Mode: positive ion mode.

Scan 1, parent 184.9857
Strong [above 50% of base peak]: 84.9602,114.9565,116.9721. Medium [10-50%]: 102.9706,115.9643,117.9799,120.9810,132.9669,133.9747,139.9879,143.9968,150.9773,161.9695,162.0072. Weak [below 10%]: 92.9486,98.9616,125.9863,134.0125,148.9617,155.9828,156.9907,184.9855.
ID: Likely inorganic or metal-containing ion. tR 0.6 min.

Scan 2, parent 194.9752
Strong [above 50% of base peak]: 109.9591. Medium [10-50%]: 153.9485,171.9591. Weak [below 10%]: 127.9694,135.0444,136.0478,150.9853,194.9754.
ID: Likely inorganic or metal-containing ion. tR 0.6 min.

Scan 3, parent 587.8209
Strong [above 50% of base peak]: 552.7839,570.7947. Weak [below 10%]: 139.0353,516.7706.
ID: Likely inorganic or metal-containing ion. tR 0.8 min.

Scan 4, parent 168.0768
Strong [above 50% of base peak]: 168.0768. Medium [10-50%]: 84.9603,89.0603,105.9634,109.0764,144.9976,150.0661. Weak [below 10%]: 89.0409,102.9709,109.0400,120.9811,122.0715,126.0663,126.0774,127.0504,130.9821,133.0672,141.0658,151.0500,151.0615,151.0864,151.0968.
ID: C7H10N3O2+; most likely C7H9N3O2 as [M+H]+. No structure assigned. tR 0.9 min.

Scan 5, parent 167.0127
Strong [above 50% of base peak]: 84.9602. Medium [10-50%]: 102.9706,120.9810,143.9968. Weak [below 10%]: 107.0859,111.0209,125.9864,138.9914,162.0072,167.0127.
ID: Likely inorganic or metal-containing ion. tR 4.6 min.

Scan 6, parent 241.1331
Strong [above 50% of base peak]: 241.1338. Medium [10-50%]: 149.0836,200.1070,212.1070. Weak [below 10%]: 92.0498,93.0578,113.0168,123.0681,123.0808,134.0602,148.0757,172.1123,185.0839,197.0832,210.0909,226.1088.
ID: Ion formula probably C15H17N2O+. tR 4.6 min.
Fragment ions: m/z 92.0498 C6H6N+; m/z 123.0808 C8H11O+; m/z 134.0602 C8H8NO+; m/z 148.0757 C9H10NO+; m/z 149.0836 C9H11NO+•; m/z 200.1070 C13H14NO+; m/z 210.0909 C14H12NO+; m/z 212.1070 C14H14NO+; m/z 241.1338 precursor

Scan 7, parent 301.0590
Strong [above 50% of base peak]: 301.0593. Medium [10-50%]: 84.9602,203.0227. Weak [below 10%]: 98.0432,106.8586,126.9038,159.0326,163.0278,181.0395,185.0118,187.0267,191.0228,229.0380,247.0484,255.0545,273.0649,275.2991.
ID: Likely metal adduct ion. tR 4.6 min.

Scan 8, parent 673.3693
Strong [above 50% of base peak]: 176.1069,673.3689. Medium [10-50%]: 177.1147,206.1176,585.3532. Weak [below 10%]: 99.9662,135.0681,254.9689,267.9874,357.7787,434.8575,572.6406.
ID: Tentative formulas, best first: C36H53N2O10+ (score 0.28, explains 79%). tR 6.9 min.

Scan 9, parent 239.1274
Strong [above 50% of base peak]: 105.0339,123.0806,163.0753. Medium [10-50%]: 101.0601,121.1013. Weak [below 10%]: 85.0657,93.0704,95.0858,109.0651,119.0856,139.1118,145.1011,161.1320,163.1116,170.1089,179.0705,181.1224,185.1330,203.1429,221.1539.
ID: C13H19O4+; most likely C13H18O4 as [M+H]+. No structure assigned. A better scan would help confirm this. tR 7.1 min.
Fragment ions: m/z 101.0601 C5H9O2+; m/z 105.0339 C7H5O+; m/z 121.1013 C9H13+; m/z 123.0806 C8H11O+; m/z 139.1118 C9H15O+; m/z 163.0753 C10H11O2+; m/z 163.1116 C11H15O+; m/z 181.1224 C11H17O2+

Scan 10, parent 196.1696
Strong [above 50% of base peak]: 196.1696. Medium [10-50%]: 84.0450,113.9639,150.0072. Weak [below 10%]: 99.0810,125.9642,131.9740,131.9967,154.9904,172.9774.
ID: C12H22NO+; most likely C12H21NO as [M+H]+. No structure assigned. tR 8.9 min.
Fragment ions: m/z 84.0450 C4H6NO+; m/z 99.0810 C6H11O+; m/z 196.1696 precursor

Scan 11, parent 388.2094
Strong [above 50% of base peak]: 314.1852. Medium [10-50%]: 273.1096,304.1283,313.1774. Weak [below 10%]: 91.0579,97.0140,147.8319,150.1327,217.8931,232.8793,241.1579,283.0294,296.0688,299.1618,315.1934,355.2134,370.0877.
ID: Neutral losses: C2H5NO2 to 313.1774. Tentative formulas, best first: C20H31NNaO5+ (score 0.11, explains 66%). tR 9.7 min.

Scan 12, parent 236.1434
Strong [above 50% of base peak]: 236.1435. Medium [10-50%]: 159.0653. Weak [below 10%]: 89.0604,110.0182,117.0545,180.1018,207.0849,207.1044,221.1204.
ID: No annotation. tR 10.0 min.

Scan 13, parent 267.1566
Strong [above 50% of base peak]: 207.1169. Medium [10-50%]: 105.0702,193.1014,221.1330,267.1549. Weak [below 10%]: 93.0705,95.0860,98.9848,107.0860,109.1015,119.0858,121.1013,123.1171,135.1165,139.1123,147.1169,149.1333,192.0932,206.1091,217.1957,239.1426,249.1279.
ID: The ion is C13H24NaO4+. This ion alone may not settle the call. Some main peaks are unassigned, so the spectrum may be mixed. tR 10.1 min.

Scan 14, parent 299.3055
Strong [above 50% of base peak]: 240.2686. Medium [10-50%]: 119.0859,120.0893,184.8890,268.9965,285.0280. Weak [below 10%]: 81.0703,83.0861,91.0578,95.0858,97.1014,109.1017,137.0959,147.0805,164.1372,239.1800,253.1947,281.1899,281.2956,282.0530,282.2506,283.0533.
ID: C18H39N2O+; most likely C18H38N2O as [M+H]+. No structure assigned. Class: Carboxylic acids and derivatives. tR 10.5 min.
Fragment ions: m/z 95.0858 C7H11+; m/z 119.0859 C9H11+; m/z 137.0959 C9H13O+; m/z 240.2686 C16H34N+; m/z 281.2956 C18H37N2+

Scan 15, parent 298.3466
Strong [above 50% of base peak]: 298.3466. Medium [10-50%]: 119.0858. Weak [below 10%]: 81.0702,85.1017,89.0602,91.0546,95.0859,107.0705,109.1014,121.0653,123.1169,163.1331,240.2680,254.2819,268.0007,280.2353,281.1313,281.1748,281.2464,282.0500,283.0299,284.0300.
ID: Ion formula probably C20H44N+. tR 10.5 min.

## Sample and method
Source given for the study: environmental samples
MS platform: Q Exactive
Material: seawater dissolved organic matter
Setting: surface seawater, pier
Method: acidic mobile phase
Project: 2D-DOM I
Accession: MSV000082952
